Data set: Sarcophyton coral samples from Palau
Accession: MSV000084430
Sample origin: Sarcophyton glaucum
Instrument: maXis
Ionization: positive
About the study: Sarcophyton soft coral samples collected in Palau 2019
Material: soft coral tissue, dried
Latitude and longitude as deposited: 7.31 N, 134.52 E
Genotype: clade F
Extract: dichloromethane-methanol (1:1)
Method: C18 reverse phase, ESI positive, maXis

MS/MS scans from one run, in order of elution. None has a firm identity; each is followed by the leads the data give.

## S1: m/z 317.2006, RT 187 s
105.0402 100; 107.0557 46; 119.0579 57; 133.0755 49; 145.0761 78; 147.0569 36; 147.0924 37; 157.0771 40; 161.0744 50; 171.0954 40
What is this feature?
Small ions: 145.0761 C9H9N2+, 133.0755 C8H9N2+.

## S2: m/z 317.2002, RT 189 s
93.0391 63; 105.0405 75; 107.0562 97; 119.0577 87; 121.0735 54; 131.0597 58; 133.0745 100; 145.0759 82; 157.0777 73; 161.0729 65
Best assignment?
Small ions: 145.0759 C9H9N2+.

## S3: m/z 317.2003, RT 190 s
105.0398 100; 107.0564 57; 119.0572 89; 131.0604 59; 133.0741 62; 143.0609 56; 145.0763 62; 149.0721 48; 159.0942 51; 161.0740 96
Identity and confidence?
Small ions: 145.0763 C9H9N2+, 143.0609 C9H7N2+, 131.0604 C8H7N2+.

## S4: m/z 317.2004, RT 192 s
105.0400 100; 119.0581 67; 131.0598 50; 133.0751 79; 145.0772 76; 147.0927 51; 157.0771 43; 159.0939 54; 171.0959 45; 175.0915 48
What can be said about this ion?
Small ions: 131.0598 C8H7N2+.

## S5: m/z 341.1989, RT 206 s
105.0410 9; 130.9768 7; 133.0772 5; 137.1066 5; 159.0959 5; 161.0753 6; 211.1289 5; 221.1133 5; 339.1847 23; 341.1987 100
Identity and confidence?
Not annotated.

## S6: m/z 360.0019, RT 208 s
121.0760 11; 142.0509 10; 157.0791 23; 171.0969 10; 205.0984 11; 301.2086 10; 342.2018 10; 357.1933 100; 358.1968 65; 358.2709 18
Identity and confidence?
Small ions: 121.0760 C7H9N2+.

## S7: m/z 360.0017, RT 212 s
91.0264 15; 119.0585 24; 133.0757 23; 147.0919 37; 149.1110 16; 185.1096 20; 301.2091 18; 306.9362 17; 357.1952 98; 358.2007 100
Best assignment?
Small ions: 147.0919 C9H11N2+, 133.0757 C8H9N2+.

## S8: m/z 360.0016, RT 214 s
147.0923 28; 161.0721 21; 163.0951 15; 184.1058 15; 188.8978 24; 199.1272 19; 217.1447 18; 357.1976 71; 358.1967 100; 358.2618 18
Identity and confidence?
Small ions: 147.0923 C9H11N2+.

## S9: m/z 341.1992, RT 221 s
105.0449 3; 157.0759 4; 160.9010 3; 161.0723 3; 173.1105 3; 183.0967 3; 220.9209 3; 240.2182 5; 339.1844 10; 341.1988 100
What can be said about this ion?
Small ions: 157.0759 C10H9N2+, 105.0449 C6H5N2+.

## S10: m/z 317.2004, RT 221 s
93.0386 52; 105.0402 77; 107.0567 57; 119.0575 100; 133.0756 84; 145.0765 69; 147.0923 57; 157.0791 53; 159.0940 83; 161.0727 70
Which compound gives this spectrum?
Small ions: 145.0765 C9H9N2+, 133.0756 C8H9N2+.

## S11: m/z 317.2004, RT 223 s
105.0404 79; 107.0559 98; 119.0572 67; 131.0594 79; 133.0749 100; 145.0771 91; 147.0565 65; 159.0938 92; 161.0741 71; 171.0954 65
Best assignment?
Unknown.

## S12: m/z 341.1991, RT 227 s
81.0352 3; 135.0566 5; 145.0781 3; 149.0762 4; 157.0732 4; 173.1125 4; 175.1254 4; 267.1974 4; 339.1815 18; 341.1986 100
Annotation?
Neutral losses: C2H2O3 to 267.1974.

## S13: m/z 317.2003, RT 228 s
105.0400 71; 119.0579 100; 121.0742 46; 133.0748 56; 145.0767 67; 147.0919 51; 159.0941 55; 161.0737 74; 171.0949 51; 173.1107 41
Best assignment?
Small ions: 147.0919 C9H11N2+.

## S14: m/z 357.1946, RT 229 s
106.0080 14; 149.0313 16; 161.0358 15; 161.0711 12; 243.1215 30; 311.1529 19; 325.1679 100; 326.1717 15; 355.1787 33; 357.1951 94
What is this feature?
Candidate ion formulas, none certain: C17H30N2O4P+ (score 0.22, explains 51%). Neutral losses: CH4O to 325.1679, C2H6O to 311.1529.

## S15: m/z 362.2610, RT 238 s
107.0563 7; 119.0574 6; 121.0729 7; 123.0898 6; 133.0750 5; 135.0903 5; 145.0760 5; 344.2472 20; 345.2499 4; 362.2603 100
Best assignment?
Small ions: 145.0760 C9H9N2+.

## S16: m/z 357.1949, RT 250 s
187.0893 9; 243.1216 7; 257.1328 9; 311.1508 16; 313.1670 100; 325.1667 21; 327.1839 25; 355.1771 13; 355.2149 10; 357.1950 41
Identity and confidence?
Candidate ion formulas, none certain: C17H30N2O4P+ (score 0.37, explains 58%). Neutral losses: CH2O to 327.1839.

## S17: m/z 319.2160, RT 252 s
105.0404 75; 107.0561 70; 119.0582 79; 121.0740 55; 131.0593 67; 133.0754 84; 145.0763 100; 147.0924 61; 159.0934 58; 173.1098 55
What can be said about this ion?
Small ions: 145.0763 C9H9N2+.

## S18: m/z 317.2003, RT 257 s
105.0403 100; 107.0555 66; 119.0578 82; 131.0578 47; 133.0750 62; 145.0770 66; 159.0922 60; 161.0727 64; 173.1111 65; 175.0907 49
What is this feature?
Small ions: 159.0922 C10H11N2+. Possible markers: 159.0922 (tryptophan immonium).

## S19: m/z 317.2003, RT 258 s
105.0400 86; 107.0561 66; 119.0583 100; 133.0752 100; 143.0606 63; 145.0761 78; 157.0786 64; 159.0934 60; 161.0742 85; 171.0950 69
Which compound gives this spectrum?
Small ions: 145.0761 C9H9N2+, 143.0606 C9H7N2+.

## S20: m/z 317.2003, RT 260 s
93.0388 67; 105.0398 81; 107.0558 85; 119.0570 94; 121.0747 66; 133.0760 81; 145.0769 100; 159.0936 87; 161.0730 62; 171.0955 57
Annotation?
Small ions: 133.0760 C8H9N2+.

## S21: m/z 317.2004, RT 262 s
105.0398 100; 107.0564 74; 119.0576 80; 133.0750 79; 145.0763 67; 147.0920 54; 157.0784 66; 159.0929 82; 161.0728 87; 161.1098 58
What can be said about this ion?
Small ions: 147.0920 C9H11N2+, 145.0763 C9H9N2+.

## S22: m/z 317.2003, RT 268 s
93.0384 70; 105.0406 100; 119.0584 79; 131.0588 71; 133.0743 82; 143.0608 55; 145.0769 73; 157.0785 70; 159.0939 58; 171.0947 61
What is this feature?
Small ions: 143.0608 C9H7N2+.

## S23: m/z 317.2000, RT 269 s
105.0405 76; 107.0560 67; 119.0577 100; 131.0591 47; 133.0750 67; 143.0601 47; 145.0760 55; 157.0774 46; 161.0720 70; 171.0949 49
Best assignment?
Small ions: 145.0760 C9H9N2+, 143.0601 C9H7N2+.

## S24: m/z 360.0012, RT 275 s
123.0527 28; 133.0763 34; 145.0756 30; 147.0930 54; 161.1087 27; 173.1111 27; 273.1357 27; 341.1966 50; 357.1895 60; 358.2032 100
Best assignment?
Small ions: 145.0756 C9H9N2+, 133.0763 C8H9N2+.

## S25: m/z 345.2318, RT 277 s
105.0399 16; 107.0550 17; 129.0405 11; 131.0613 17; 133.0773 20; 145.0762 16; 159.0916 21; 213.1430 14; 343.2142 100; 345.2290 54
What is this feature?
Small ions: 159.0916 C10H11N2+, 145.0762 C9H9N2+. Possible markers: 159.0916 (tryptophan immonium).

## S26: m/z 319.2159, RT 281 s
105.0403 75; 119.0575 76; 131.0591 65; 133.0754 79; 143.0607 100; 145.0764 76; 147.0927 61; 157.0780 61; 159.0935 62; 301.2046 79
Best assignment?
Neutral losses: H2O to 301.2046. Small ions: 145.0764 C9H9N2+, 143.0607 C9H7N2+.

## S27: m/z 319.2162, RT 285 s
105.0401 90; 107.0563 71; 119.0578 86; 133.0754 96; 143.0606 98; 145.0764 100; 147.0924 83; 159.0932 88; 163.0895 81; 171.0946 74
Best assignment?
Small ions: 145.0764 C9H9N2+, 143.0606 C9H7N2+, 133.0754 C8H9N2+.

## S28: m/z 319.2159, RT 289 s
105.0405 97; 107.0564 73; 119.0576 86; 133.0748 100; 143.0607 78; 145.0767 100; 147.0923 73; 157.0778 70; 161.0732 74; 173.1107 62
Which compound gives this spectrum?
Small ions: 147.0923 C9H11N2+, 143.0607 C9H7N2+.

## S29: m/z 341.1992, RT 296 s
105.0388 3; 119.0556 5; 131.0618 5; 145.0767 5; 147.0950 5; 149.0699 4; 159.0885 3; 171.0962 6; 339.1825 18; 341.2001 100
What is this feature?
Unknown.

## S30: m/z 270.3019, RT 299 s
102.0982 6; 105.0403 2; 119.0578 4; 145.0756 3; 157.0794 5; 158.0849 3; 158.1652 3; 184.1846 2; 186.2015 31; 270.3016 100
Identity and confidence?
Unknown.
